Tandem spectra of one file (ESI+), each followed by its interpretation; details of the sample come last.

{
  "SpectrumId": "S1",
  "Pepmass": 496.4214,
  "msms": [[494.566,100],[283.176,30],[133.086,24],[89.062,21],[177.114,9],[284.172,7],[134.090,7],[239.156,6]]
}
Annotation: Likely formula C26H54O7 ([M+NH4]+, ion C26H58NO7+). Eluted at 8.5 min.

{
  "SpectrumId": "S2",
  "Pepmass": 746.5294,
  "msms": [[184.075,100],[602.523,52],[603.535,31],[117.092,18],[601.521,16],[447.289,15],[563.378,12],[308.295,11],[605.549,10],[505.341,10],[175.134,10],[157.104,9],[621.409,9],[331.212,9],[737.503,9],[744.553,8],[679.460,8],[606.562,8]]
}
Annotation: Ranked ion formulas (unconfirmed): C40H77NO9P+ (score 0.09, explains 92%). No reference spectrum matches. Eluted at 9.9 min.

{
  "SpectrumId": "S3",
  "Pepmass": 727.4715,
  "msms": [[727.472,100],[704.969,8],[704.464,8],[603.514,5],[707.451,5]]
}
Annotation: The ion is C38H73KO8P+. Another ion of the same compound would help confirm this. Eluted at 10.1 min.

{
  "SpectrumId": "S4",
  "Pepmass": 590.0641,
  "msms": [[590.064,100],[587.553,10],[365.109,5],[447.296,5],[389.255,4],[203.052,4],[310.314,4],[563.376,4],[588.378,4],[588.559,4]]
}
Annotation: Likely inorganic or metal-containing ion. This scan alone may not settle the call. Estimated probability 0.78. Eluted at 10.8 min.

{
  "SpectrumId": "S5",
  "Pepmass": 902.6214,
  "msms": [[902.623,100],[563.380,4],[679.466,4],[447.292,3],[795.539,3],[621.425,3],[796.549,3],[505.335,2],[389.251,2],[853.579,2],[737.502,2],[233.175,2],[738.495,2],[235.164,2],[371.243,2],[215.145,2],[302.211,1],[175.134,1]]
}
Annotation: Tentative composition C48H89NO12P+. This scan alone may not settle the call. Estimated probability 0.70. Eluted at 11.0 min.
Peak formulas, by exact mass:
- 175.134 = C9H19O3+
- 215.145 = C15H19O+
- 233.175 = C12H25O4+
- 505.335 = C26H50O7P+
- 738.495 = C37H73NO11P+
- 796.549 = C44H79NO9P+
- 902.623 = precursor

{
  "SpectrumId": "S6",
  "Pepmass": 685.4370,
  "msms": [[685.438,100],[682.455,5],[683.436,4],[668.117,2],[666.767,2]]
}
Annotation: The ion is C42H63NaO4P+. Another ion of the same compound would help confirm this. Eluted at 11.8 min.

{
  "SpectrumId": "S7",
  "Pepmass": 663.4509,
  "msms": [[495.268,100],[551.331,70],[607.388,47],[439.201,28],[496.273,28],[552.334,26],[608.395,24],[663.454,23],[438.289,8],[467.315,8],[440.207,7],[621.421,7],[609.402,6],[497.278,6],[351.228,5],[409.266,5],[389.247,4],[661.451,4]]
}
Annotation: Tentative composition C42H64O4P+. This scan alone may not settle the call. Estimated probability 0.83. Eluted at 11.8 min.
Peak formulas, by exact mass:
- 495.268 = C30H40O4P+
- 551.331 = C34H48O4P+

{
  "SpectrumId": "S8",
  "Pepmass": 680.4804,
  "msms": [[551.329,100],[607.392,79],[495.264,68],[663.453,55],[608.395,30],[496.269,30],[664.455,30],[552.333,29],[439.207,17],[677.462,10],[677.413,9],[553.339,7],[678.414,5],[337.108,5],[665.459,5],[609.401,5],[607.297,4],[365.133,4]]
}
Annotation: Tentative composition C42H67NO4P+. Class: Organic phosphoric acids and derivatives. Estimated probability 0.74. Eluted at 11.8 min.
Peak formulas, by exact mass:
- 439.207 = C26H32O4P+
- 551.329 = C34H48O4P+
- 607.392 = C38H56O4P+ (C4H11N lost)
- 663.453 = C42H64O4P+ (NH3 lost)
- 664.455 = C41H63NO4P+ (CH4 lost)

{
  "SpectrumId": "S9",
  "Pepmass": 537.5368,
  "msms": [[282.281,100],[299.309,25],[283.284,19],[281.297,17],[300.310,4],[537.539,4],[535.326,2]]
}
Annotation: [M+H]+ of C34H68N2O2; a weak lead is N-[2-(hexadecanoylamino)ethyl]hexadecanamide, CCCCCCCCCCCCCCCC(=O)NCCNC(=O)CCCCCCCCCCCCCCC or something close to it. Class: Fatty Acyls. Estimated probability 0.68. Eluted at 12.0 min.
Chance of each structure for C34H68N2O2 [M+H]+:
- N-[2-(hexadecanoylamino)ethyl]hexadecanamide, CCCCCCCCCCCCCCCC(=O)NCCNC(=O)CCCCCCCCCCCCCCC: 0.68
- not listed: 0.32
Peak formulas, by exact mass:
- 281.297 = C18H37N2+
- 282.281 = C18H36NO+
- 299.309 = C18H39N2O+
- 537.539 = precursor

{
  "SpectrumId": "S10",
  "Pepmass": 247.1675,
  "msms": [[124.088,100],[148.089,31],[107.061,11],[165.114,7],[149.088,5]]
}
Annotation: Tentative composition C12H19N6+. Estimated probability 0.74. Eluted at 13.1 min.
Peak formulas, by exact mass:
- 107.061 = C6H7N2+
- 124.088 = C6H10N3+
- 148.089 = C8H10N3+ (C4H9N3 lost)
- 165.114 = C8H13N4+ (C4H6N2 lost)

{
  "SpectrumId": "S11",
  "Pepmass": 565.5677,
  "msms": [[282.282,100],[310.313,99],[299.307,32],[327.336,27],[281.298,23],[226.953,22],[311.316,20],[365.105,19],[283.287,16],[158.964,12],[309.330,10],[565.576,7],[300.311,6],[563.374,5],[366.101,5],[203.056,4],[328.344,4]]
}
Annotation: [M+H]+ of C36H72N2O2; a weak lead is N-[2-(hexadecanoylamino)ethyl]octadecanamide, CCCCCCCCCCCCCCCCCC(=O)NCCNC(=O)CCCCCCCCCCCCCCC or something close to it. Estimated probability 0.63. Eluted at 13.1 min.
Chance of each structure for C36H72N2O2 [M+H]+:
- N-[2-(hexadecanoylamino)ethyl]octadecanamide, CCCCCCCCCCCCCCCCCC(=O)NCCNC(=O)CCCCCCCCCCCCCCC: 0.63
- not listed: 0.37
Peak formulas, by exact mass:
- 281.298 = C18H37N2+
- 282.282 = C18H36NO+
- 299.307 = C18H39N2O+
- 309.330 = C20H41N2+
- 310.313 = C20H40NO+
- 327.336 = C20H43N2O+
- 565.576 = precursor

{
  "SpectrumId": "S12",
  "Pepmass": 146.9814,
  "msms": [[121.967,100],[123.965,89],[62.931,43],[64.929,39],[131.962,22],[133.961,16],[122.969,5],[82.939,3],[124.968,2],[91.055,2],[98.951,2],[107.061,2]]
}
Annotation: Likely inorganic or metal-containing ion. Estimated probability 0.80. Eluted at 13.1 min.

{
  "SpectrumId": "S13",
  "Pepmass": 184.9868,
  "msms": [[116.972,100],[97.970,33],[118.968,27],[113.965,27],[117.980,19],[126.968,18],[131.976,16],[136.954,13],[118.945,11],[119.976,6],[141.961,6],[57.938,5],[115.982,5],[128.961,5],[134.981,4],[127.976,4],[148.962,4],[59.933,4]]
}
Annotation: Likely inorganic or metal-containing ion. Estimated probability 0.80. Eluted at 13.3 min.

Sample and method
Source given for the study: food metagenome
Instrument: maXis
Sample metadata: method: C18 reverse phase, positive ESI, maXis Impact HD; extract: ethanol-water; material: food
Data set: GFOP - Food - Plate1-26;28
Tags: Food, Global FoodOmics, GFOP, Beverage
